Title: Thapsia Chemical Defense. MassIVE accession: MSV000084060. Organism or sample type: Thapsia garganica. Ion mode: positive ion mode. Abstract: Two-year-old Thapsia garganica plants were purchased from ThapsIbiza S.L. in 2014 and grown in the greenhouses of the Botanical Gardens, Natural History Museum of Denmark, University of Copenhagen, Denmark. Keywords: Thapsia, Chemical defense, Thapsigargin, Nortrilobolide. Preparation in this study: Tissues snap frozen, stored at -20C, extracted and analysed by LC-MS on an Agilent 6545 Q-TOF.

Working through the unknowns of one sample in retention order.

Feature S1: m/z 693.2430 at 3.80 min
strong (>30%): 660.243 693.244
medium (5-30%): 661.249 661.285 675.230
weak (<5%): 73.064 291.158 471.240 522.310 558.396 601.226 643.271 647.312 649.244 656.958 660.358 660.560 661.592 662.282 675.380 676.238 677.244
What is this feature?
Precursor loses H2O to 675.230. Ranked ion formulas (unconfirmed): C33H41O16+ (65% of fragment height); C39H37N2O10+ (65% of fragment height). Top candidate: [M+H]+ of C33H40O16.

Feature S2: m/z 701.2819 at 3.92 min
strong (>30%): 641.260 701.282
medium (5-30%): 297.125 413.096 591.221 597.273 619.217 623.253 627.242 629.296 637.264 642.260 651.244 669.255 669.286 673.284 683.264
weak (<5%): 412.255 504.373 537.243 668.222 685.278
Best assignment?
Precursor loses CO to 673.284, CH4O to 669.255, C2H4O2 to 641.260, CH2O2 + H2O to 637.264. Ranked ion formulas (unconfirmed): C35H40F3N4O8+ (93% of fragment height). Top candidate: [M+H]+ of C35H39F3N4O8. Assuming C35H40F3N4O8+: fragments: 683.264 C35H38F3N4O7+, 673.284 C34H40F3N4O7+, 669.255 C34H36F3N4O7+, 651.244 C34H34F3N4O6+, 642.260 C33H38F2N3O8+, 629.296 C33H40F3N4O5+, 619.217 C33H30F3N4O5+.

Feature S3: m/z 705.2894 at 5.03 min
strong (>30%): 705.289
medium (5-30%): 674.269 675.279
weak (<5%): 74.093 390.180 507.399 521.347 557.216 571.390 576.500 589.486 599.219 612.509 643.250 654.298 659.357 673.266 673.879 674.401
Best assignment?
Precursor loses CH2O to 675.279, CH4O to 673.266.

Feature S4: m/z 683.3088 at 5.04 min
strong (>30%): 527.207 [C32H31O7+] 543.239 545.219 587.229 [C35H31N4O5+]
medium (5-30%): 57.069 [C4H9+] 221.043 224.132 293.208 [C13H29N2O5+] 485.193 499.212 [C31H31O6+] 500.218 511.219 517.221 519.242 528.208 552.271 555.206 559.233 [C33H35O8+] 560.238 588.234 591.261 [C35H35N4O5+] 619.251 [C36H35N4O6+]
What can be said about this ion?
Best ion formula, uncertain: C38H43N4O8+. Another ion of the same compound would help confirm this.

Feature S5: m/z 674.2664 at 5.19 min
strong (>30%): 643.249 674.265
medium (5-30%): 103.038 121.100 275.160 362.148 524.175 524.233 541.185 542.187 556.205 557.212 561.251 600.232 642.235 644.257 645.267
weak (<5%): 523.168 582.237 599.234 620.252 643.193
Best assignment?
Precursor loses CH2O to 644.257. Fragments with one fitting formula: 121.100 C9H13+, 103.038 C4H7O3+.

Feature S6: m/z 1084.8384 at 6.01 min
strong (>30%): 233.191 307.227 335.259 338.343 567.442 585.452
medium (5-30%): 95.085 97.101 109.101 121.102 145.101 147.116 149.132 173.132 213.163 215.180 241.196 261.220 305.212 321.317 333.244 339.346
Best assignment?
Fragments with one fitting formula: 173.132 C13H17+, 149.132 C11H17+, 147.116 C11H15+, 145.101 C11H13+, 121.102 C9H13+, 109.101 C8H13+, 97.101 C7H13+, 95.085 C7H11+.

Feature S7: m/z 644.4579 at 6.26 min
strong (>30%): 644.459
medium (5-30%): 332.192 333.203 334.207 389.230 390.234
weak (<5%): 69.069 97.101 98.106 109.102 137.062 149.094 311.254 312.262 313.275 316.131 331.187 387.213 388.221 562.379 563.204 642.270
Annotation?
Fragments with one fitting formula: 109.102 C8H13+, 97.101 C7H13+, 69.069 C5H9+.

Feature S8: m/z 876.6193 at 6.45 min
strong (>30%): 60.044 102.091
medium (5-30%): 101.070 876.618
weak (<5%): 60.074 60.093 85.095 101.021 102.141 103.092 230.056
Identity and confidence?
Fragments with one fitting formula: 101.070 C4H9N2O+, 60.044 C2H6NO+.

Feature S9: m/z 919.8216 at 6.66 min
strong (>30%): 138.091 [C8H12NO+] 460.414 [C30H54NO2+]
medium (5-30%): 121.065 [C8H9O+] 461.417
weak (<5%): 57.070 77.038 85.099 95.085 115.111 138.150 281.059 460.521 461.056
Annotation?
Best ion formula, uncertain: C60H107N2O4+. Likely class: Phenols.

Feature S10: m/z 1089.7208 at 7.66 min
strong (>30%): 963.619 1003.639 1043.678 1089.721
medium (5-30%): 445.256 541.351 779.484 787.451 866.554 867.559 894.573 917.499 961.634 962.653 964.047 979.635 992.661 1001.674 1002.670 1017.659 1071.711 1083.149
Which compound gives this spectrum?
Precursor loses H2O to 1071.711, C2H6O to 1043.678.
